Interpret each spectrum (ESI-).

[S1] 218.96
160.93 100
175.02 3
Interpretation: Ion formula probably C8H5Cl2O3-. RT 16.8 min. Energy setting: 35.

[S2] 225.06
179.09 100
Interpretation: Ion formula probably C7H13O8-. This scan alone may not settle the call. RT 16.8 min. Energy setting: 35.

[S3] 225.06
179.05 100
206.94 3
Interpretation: Ion formula probably C7H13O8-. This scan alone may not settle the call. RT 16.8 min. Energy setting: 35.

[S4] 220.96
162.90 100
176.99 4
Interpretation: Ion formula probably C8H5Cl2O3-. What was isolated is the M+2 isotope of that ion. RT 16.8 min. Energy setting: 35.

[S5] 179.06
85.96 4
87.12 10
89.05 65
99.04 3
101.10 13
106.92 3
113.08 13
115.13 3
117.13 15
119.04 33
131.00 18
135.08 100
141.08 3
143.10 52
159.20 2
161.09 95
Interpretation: Ion formula probably C6H11O6-. This ion alone may not settle the call. RT 16.8 min. Energy setting: 35.

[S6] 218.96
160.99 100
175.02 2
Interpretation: Ion formula probably C8H5Cl2O3-. This scan alone may not settle the call. RT 16.8 min. Energy setting: 35.

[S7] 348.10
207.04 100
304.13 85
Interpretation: Tentatively Ampicillin, CC1(C)SC2C(NC(=O)C(N)c3ccccc3)C(=O)N2C1C(=O)O or a related isomer (C16H19N3O4S, [M-H]-). This scan alone may not settle the call. Confidence 0.56. RT 16.8 min. Energy setting: 35.
Ranked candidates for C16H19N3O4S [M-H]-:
Ampicillin, CC1(C)SC2C(NC(=O)C(N)c3ccccc3)C(=O)N2C1C(=O)O, p=0.56
CC1(C)SC2CN(NC(=O)Cc3ccccc3)C(=O)N2C1C(=O)O, p=0.06
Penicillin T, CC1(C)SC2C(NC(=O)Cc3ccc(N)cc3)C(=O)N2C1C(=O)O, p=0.06
cephradine, CC1=C(C(=O)O)N2C(=O)C(NC(=O)C(N)C3=CCC=CC3)C2SC1, p=0.04
none of these, p=0.28

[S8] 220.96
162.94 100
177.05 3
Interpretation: Ion formula probably C8H5Cl2O3-. What was isolated is the M+2 isotope of that ion. RT 16.8 min. Energy setting: 35.

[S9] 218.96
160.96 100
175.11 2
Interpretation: Ion formula C8H5Cl2O3-; adduct and structure open. This scan alone may not settle the call. RT 16.9 min. Energy setting: 35.

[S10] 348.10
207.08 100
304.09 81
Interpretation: Ion formula probably C16H18N3O4S-. This scan alone may not settle the call. RT 16.8 min. Energy setting: 35.

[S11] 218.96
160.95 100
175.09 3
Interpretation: Ion formula C8H5Cl2O3-; adduct and structure open. This scan alone may not settle the call. RT 16.8 min. Energy setting: 35.

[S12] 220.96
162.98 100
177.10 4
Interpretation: Ion formula probably C8H5Cl2O3-. What was isolated is the M+2 isotope of that ion. RT 16.9 min. Energy setting: 35.

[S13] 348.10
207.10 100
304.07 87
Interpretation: Ion formula probably C16H18N3O4S-. This scan alone may not settle the call. RT 16.9 min. Energy setting: 35.

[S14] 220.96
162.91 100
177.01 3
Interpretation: Ion formula probably C8H5Cl2O3-. What was isolated is the M+2 isotope of that ion. RT 16.8 min. Energy setting: 35.

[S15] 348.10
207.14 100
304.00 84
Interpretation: Ion formula probably C16H18N3O4S-. This scan alone may not settle the call. RT 16.8 min. Energy setting: 35.

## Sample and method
Listed for the study as a whole: Jatropha curcas, blank sample
MS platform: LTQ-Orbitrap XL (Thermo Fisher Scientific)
Run details: tissue: fruit; dev stage: stage 4; organism: Jatropha curcas; isolate: KDRI2022_SE15_JC0004
Study: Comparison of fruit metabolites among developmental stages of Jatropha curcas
